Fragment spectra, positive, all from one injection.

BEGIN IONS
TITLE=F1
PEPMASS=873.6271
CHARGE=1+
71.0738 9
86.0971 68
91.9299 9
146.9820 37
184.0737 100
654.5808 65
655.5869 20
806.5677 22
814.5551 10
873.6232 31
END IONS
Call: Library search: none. Formula: undetermined. Mass differences fit C3H9N to 814.5551. Fragments with one fitting formula: 86.0971 C5H12N+. Retention 12.8 min.

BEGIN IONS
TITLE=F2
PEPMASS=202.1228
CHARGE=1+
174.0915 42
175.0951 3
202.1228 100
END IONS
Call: [M+H]+ of C13H15NO; best candidate, uncertain: 6-ethoxy-2,4-dimethylquinoline, CCOc1ccc2nc(C)cc(C)c2c1. (p = 0.66). Retention 12.7 min.
Structure candidates for C13H15NO [M+H]+, most likely first: 6-ethoxy-2,4-dimethylquinoline, CCOc1ccc2nc(C)cc(C)c2c1 (0.66) | something else (0.34)
Annotated peaks: 174.0915 C11H12NO+ | 202.1228 C13H16NO+ precursor

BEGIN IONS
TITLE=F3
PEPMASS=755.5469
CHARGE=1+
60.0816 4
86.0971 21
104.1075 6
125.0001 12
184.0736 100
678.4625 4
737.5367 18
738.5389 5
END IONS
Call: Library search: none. Formula: undetermined. Mass differences fit H2O to 737.5367. Fragments with one fitting formula: 104.1075 C5H14NO+, 86.0971 C5H12N+. Retention 12.8 min.

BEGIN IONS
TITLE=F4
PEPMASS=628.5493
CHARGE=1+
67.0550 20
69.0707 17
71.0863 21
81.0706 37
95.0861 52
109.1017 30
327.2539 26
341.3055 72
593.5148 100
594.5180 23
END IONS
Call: Best ion formula, uncertain: C37H74NO6+. Retention 12.7 min.
Annotated peaks: 67.0550 C5H7+ | 69.0707 C5H9+ | 71.0863 C5H11+ | 81.0706 C6H9+ | 95.0861 C7H11+ | 109.1017 C8H13+ | 327.2539 C19H35O4+ | 341.3055 C21H41O3+ | 593.5148 C37H69O5+

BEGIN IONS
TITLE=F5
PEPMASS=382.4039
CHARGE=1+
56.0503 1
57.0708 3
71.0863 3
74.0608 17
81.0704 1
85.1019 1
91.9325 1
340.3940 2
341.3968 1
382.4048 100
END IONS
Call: [M+H]+ of C25H51NO; a weak lead is N-docosyl-N-methylacetamide, CCCCCCCCCCCCCCCCCCCCCCN(C)C(C)=O or something close to it. Class: Carboxylic acids and derivatives. (p = 0.69). Retention 12.7 min.
Structure candidates for C25H51NO [M+H]+, most likely first: N-docosyl-N-methylacetamide, CCCCCCCCCCCCCCCCCCCCCCN(C)C(C)=O (0.69) | something else (0.31)
Annotated peaks: 56.0503 C3H6N+ | 57.0708 C4H9+ | 71.0863 C5H11+ | 74.0608 C3H8NO+ | 81.0704 C6H9+ | 85.1019 C6H13+ | 340.3940 C23H50N+ | 382.4048 C25H52NO+ precursor

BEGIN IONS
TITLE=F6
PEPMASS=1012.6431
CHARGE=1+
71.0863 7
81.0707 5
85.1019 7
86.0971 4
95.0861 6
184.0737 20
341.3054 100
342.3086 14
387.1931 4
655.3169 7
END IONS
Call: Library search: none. Formula: undetermined. Fragments with one fitting formula: 95.0861 C7H11+, 85.1019 C6H13+, 71.0863 C5H11+. Retention 12.8 min.

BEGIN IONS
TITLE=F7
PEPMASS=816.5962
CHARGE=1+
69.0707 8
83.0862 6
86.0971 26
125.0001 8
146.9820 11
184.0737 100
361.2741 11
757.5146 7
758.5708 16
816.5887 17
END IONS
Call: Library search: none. Formula: undetermined. Fragments with one fitting formula: 86.0971 C5H12N+, 83.0862 C6H11+, 69.0707 C5H9+. Retention 12.8 min.

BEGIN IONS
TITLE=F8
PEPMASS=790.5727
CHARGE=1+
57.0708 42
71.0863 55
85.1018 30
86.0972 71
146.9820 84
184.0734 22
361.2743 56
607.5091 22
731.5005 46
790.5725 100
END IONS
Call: Tentatively the lipid PC O-36:4 (C44H82NO7P, [M+Na]+). (p = 0.54). Retention 12.7 min.
Annotated peaks: 57.0708 C4H9+ | 71.0863 C5H11+ | 85.1018 C6H13+ | 86.0972 C5H12N+ | 146.9820 C2H5NaO4P+ | 731.5005 C41H73NaO7P+ | 790.5725 C44H82NNaO7P+ precursor

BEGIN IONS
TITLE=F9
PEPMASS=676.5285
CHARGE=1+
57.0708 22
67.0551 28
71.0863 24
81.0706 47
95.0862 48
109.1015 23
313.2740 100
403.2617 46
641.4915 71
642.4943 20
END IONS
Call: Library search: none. Candidate ion formulas, none certain: C37H75NO7P+ 0.76. The first would be C37H74NO7P as [M+H]+. Under C37H75NO7P+: fragment formulas: 641.4915 C37H70O6P+, 403.2617 C21H40O5P+, 313.2740 C19H37O3+, 109.1015 C8H13+, 95.0862 C7H11+, 81.0706 C6H9+, 71.0863 C5H11+, 67.0551 C5H7+, 57.0708 C4H9+. Mass differences fit H2O + NH3 to 641.4915. Retention 12.8 min.

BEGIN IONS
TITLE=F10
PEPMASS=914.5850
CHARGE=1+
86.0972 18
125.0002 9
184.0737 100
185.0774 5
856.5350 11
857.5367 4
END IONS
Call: Tentatively the lipid PC 44:10;O2 (C52H84NO10P, [M+H]+). (p = 0.67). Retention 12.7 min.
Annotated peaks: 86.0972 C5H12N+ | 125.0002 C2H6O4P+ | 856.5350 C49H77O10P+•

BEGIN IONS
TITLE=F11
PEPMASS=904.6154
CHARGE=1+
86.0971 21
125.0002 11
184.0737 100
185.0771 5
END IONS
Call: Best ion formula, uncertain: C51H87NO10P+. Class: Glycerophospholipids. (p = 0.81). Retention 12.7 min.
Annotated peaks: 86.0971 C5H12N+ | 125.0002 C2H6O4P+

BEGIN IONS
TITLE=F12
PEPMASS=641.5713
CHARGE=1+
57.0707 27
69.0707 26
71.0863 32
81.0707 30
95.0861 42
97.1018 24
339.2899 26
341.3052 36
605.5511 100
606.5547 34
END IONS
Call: Best ion formula, uncertain: C39H77O6+. Retention 12.8 min.
Annotated peaks: 57.0707 C4H9+ | 69.0707 C5H9+ | 71.0863 C5H11+ | 81.0707 C6H9+ | 95.0861 C7H11+ | 97.1018 C7H13+ | 339.2899 C21H39O3+ | 341.3052 C21H41O3+ | 605.5511 C39H73O4+

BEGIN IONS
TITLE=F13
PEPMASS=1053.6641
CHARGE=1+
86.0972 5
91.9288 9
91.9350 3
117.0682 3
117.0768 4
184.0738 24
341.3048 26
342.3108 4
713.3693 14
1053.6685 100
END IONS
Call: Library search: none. Formula: undetermined. Fragments with one fitting formula: 86.0972 C5H12N+. Retention 12.8 min.

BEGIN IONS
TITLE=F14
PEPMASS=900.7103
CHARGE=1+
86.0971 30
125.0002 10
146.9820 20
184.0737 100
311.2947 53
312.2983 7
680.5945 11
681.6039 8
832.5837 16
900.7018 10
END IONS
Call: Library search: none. Formula: undetermined. Fragments with one fitting formula: 86.0971 C5H12N+. Retention 12.8 min.

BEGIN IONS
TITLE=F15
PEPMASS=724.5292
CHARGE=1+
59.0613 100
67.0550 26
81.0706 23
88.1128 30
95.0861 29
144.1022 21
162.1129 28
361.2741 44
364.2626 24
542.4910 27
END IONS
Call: Best ion formula, uncertain: C41H75NO7P+. (p = 0.69). Retention 12.7 min.
Annotated peaks: 67.0550 C5H7+ | 81.0706 C6H9+ | 88.1128 C5H14N+ | 95.0861 C7H11+ | 144.1022 C7H14NO2+ | 162.1129 C7H16NO3+ | 361.2741 C23H37O3+ | 364.2626 C18H39NO4P+

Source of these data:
Organism or sample type: Homo sapiens
Instrument: Q-Exactive
Preparation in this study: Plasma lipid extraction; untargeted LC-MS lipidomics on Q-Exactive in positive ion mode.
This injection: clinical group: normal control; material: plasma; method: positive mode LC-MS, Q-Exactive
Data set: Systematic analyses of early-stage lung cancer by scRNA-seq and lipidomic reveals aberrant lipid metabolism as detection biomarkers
